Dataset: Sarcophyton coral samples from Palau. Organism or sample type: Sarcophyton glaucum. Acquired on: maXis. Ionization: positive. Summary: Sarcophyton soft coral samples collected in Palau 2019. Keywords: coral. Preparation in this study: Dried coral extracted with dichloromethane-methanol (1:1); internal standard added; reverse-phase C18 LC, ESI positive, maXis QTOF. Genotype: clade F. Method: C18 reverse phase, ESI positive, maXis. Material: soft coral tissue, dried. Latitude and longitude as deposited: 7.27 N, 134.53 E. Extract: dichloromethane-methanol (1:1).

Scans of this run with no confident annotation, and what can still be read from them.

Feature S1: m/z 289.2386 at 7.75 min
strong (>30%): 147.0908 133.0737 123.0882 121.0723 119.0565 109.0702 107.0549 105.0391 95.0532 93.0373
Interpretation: Not annotated.

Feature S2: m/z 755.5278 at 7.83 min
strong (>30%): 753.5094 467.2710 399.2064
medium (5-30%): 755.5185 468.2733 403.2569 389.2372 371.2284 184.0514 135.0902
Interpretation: No annotation.

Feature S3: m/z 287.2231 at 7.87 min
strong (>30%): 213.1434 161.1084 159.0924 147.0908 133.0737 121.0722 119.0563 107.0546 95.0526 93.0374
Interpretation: No confident match or formula.

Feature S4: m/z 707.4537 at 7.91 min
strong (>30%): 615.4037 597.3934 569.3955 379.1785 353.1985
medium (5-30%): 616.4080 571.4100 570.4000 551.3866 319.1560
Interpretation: Unassigned.

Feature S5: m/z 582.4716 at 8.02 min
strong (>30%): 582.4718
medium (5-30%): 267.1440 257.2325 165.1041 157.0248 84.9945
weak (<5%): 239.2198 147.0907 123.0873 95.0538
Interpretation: No confident match or formula.

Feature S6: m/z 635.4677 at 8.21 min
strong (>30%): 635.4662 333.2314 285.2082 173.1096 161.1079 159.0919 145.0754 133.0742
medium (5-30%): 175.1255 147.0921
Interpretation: Small ions: 161.1079 C10H13N2+.

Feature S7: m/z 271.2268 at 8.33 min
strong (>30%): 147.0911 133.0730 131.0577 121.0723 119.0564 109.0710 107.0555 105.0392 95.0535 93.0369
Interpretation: Unknown.

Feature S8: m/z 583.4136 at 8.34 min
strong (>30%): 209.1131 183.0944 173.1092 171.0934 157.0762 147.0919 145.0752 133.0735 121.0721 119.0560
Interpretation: Small ions: 157.0762 C10H9N2+.

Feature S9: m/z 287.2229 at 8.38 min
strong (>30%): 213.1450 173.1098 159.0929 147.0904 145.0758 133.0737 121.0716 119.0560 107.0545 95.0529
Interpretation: Small ions: 145.0758 C9H9N2+.

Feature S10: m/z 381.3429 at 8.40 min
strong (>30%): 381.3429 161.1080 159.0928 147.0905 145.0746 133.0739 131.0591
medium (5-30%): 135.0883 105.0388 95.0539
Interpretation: Unassigned.

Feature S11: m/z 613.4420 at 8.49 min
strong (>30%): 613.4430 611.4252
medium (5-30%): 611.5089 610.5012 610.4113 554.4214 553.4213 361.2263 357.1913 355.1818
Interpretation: Precursor loses C2H4O2 to 553.4213.

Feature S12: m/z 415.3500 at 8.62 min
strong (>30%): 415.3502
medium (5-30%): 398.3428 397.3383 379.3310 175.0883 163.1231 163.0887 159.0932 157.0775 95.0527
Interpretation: Precursor loses H2O to 397.3383. Small ions: 163.1231 C10H15N2+.

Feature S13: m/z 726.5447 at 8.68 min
strong (>30%): 586.5262 585.5239 [C39H69O3+]
medium (5-30%): 724.5715 724.5249 723.5156 428.3681 361.2662 330.2675 184.0515 175.0535
Interpretation: Tentative composition C41H77NO7P+. Likely class: Glycerophospholipids. A better scan would help confirm this.

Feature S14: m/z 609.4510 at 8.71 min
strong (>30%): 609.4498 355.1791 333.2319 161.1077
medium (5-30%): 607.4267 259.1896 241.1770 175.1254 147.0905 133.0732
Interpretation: Small ions: 161.1077 C10H13N2+.

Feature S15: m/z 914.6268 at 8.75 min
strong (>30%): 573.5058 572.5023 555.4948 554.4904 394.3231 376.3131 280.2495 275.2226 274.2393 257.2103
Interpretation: No annotation.

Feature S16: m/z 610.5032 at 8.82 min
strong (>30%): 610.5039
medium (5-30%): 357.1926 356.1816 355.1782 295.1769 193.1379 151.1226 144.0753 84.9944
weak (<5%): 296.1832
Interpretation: Small ions: 151.1226 C9H15N2+.

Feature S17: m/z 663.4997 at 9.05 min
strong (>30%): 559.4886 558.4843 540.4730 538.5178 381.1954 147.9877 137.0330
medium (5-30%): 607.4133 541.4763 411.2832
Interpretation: Unknown.

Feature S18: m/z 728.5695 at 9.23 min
strong (>30%): 276.2543 [C15H34NO3+]
medium (5-30%): 548.5019 [C35H66NO3+] 531.4943 530.4906 368.3065 [C26H40O+•] 339.1827 [C21H25NO3+•] 294.2665 277.2573 272.2442 259.2262 [C15H31O3+]
Interpretation: Probably HexCer 35:2;O3, C41H77NO9, as [M+H]+. A better scan would help confirm this.

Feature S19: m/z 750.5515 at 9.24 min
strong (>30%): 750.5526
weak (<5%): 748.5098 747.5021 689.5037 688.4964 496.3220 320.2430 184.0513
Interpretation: Tentative composition C41H77NNaO9+. Another ion of the same compound would help confirm this.

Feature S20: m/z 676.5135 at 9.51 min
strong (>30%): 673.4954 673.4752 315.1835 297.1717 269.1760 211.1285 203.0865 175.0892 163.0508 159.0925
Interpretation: No annotation.

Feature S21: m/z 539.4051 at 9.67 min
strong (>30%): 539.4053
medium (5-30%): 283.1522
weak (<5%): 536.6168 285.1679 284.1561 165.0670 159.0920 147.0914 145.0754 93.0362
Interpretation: Small ions: 145.0754 C9H9N2+.

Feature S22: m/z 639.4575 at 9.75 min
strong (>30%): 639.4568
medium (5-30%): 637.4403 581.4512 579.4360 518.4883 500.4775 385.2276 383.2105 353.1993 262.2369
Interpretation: Precursor loses C2H4O2 to 579.4360.

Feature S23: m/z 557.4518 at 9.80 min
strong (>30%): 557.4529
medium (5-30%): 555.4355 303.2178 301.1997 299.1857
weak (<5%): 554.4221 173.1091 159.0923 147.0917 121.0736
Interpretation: Not annotated.

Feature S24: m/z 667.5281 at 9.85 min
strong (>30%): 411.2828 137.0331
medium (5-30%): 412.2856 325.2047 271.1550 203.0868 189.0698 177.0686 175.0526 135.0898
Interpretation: No annotation.

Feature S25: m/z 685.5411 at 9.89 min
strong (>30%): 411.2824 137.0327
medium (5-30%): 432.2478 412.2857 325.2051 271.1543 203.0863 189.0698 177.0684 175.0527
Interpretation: Unassigned.

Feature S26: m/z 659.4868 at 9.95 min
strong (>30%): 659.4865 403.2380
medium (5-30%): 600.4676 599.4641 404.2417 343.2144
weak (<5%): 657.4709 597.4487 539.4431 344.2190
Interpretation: Tentative composition C38H68NaO7+.

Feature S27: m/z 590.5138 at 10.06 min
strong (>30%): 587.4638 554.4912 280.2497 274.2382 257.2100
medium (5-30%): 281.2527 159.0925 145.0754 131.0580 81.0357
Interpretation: Precursor loses 2 H2O to 554.4912.

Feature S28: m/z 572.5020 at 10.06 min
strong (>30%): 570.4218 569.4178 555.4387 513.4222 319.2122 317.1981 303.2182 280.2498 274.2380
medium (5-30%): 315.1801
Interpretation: Unassigned.

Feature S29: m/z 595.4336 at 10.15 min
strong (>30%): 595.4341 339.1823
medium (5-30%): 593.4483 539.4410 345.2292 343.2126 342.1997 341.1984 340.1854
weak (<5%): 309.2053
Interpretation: Unassigned.

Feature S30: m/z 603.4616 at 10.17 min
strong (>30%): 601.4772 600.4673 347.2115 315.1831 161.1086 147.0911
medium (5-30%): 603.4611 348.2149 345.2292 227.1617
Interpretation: No annotation.

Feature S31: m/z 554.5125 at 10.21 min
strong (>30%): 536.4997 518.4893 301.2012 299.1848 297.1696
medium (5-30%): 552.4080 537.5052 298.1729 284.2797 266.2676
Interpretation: Precursor loses H2O to 536.4997, 2 H2O to 518.4893.

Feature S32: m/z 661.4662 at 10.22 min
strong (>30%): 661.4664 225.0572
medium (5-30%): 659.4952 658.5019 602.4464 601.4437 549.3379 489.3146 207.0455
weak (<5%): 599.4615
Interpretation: Tentative composition C37H66NaO8+.

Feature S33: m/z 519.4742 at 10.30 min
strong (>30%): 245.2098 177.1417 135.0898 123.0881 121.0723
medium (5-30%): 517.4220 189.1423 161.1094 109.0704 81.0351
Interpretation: Unknown.

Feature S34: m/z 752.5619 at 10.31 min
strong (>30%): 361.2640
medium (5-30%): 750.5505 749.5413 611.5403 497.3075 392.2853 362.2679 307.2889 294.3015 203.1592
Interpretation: Tentative composition C43H79NO7P+. A better scan would help confirm this.
